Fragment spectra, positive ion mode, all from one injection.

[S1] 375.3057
> 50 %: 375.306 [C28H39+ precursor]. 15–50 %: 249.164 [C19H21+]. 4–15 %: 251.180 [C19H23+] 250.172 [C19H22+•] 235.148 [C18H19+] 223.149 [C17H19+] 209.133 [C16H17+] 195.117 [C15H15+] 157.101 [C12H13+] 109.101 [C8H13+] 83.086 [C6H11+] 81.070 [C6H9+]. ≤ 4 %: 234.141 [C18H18+•] 222.142 221.133 [C17H17+] 211.149 [C16H19+] 207.117 [C16H15+] 197.133 [C15H17+] 183.117 [C14H15+] 181.102 [C14H13+] 107.085 [C8H11+] 95.086 [C7H11+].
Result: Best ion formula, uncertain: C28H39+. This scan alone may not settle the call. Elutes at 14.3 min.

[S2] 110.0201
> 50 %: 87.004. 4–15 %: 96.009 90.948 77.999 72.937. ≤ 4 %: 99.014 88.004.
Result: Probably not a sample metabolite as such: magnesium adduct ion, MgC2H4N3O+. Elutes at 14.0 min.

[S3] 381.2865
> 50 %: 381.286 [C20H37N4O3+ precursor]. 15–50 %: 336.228 [C18H30N3O3+] 291.170 126.092 [C7H12NO+] 86.097 [C5H12N+]. 4–15 %: 279.169 236.128 [C13H18NO3+] 234.114 225.160 [C12H21N2O2+] 223.095 [C10H13N3O3+•] 209.079 [C9H11N3O3+•] 180.102 [C10H14NO2+] 178.087 [C10H12NO2+] 123.042 112.076 [C6H10NO+] 109.101 [C8H13+] 95.086 [C7H11+] 84.081 [C5H10N+]. ≤ 4 %: 206.118 [C12H16NO2+] 123.080 [C8H11O+] 121.102 [C9H13+] 81.070 [C6H9+].
Result: Best ion formula, uncertain: C20H37N4O3+. Elutes at 14.3 min.
Structure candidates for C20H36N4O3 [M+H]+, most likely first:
- CCCCN1C(=O)C(CC(=O)NCCCN(C)C)CC(C(=O)N(C)C)=C1C, p=39%
- something else, p=61%

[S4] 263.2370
> 50 %: 263.237 [C18H31O+ precursor] 245.227 [C18H29+] 95.086 [C7H11+] 81.070 [C6H9+]. 15–50 %: 149.133 [C11H17+] 147.117 [C11H15+] 135.117 [C10H15+] 133.101 [C10H13+] 123.117 [C9H15+] 121.101 [C9H13+] 119.086 [C9H11+] 109.101 [C8H13+] 107.086 [C8H11+] 93.070 [C7H9+] 91.055 [C7H7+]. 4–15 %: 189.164 [C14H21+] 175.149 [C13H19+] 163.148 [C12H19+] 161.133 [C12H17+] 105.070 [C8H9+] 83.086 [C6H11+] 79.055 [C6H7+].
Result: Ion formula C18H31O+; adduct and structure open. Class: Fatty Acyls. Elutes at 14.2 min.

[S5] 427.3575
> 50 %: 427.359 [C29H47O2+ precursor] 409.308 111.081 [C7H11O+] 81.070 [C6H9+]. 15–50 %: 299.273 [C22H35+] 285.185 [C19H25O2+] 149.132 [C11H17+] 147.117 [C11H15+] 145.102 [C11H13+] 135.117 [C10H15+] 133.101 [C10H13+] 123.117 [C9H15+] 121.101 [C9H13+] 119.086 [C9H11+] 109.101 [C8H13+] 107.086 [C8H11+] 105.070 [C8H9+] 95.086 [C7H11+] 93.070 [C7H9+] 83.086 [C6H11+]. 4–15 %: 317.248 [C21H33O2+] 157.101 [C12H13+].
Result: Ion formula C29H47O2+; adduct and structure open. Elutes at 14.2 min.
Structure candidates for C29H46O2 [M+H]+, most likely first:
- CC1CCC2(C)C3CCC4(C)C(CCC4C(C)C=CC(C)C(C)C)C3=CC(=O)C2(O)C1, p=6%
- C=C1C(=CC=C2CCCC3(C)C(C(C)C=CC(C)C(C)C)CCC23C)CC(O)CC1O, p=5%
- C=C(CCC(C)C1CCC2C3CC(C)(O)C4=CC(=O)CCC4(C)C3CCC12C)C(C)C, p=4%
- CC=C(CCC(C)C1CCC2C3CC(=O)C4CC(=O)CCC4(C)C3CCC12C)C(C)C, p=3%
- something else, p=82%

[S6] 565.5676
> 50 %: 310.310 [C20H40NO+] 282.279 [C18H36NO+]. 15–50 %: 309.326 [C20H41N2+] 299.305 [C18H39N2O+] 281.295 [C18H37N2+]. 4–15 %: 565.566 [C36H73N2O2+ precursor] 327.337 [C20H43N2O+]. ≤ 4 %: 95.086 81.070.
Result: [M+H]+ of C36H72N2O2; probably N-[2-(hexadecanoylamino)ethyl]octadecanamide, CCCCCCCCCCCCCCCCCC(=O)NCCNC(=O)CCCCCCCCCCCCCCC or a near isomer. Elutes at 14.2 min.
Structure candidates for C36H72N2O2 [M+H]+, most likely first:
- N-[2-(hexadecanoylamino)ethyl]octadecanamide, CCCCCCCCCCCCCCCCCC(=O)NCCNC(=O)CCCCCCCCCCCCCCC, p=73%
- something else, p=27%

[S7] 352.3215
> 50 %: 335.295 [C22H39O2+] 109.101 [C8H13+] 95.086 [C7H11+] 81.070 [C6H9+]. 15–50 %: 352.321 [C22H42NO2+ precursor] 317.284 [C22H37O+] 135.117 [C10H15+] 123.117 [C9H15+] 121.101 [C9H13+] 107.086 [C8H11+] 97.101 [C7H13+] 93.070 [C7H9+] 83.086 [C6H11+] 79.054 [C6H7+]. 4–15 %: 308.294 [C20H38NO+] 307.166 265.142 209.079 149.133 [C11H17+] 137.133 [C10H17+] 133.102 [C10H13+] 97.065 [C6H9O+].
Result: A weak lead: FA 22:3, C22H38O2, [M+NH4]+. Elutes at 14.0 min.

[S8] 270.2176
> 50 %: 270.218 [C14H28N3O2+ precursor] 225.160 [C12H21N2O2+]. 15–50 %: 207.150 [C12H19N2O+] 168.102 [C9H14NO2+] 158.154 [C9H20NO+] 71.086 [C5H11+]. 4–15 %: 167.118 [C9H15N2O+] 140.107 [C8H14NO+] 126.091 [C7H12NO+] 98.060 [C5H8NO+]. ≤ 4 %: 179.119 86.097 86.060.
Result: Ion C14H28N3O2+, likely [M+H]+ of C14H27N3O2; structure open. Elutes at 14.1 min.

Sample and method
Organism or sample type: Penicillium
MS platform: Q Exactive
Study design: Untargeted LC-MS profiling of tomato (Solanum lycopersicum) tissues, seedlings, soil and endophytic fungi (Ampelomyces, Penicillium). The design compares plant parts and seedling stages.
Run details: extract: methanol-water (1:1); time: 24 h; method: Scherzo column, positive ESI, Q Exactive; material: fungal Mycelia
Title: Tomato Endophyte Positive Mode
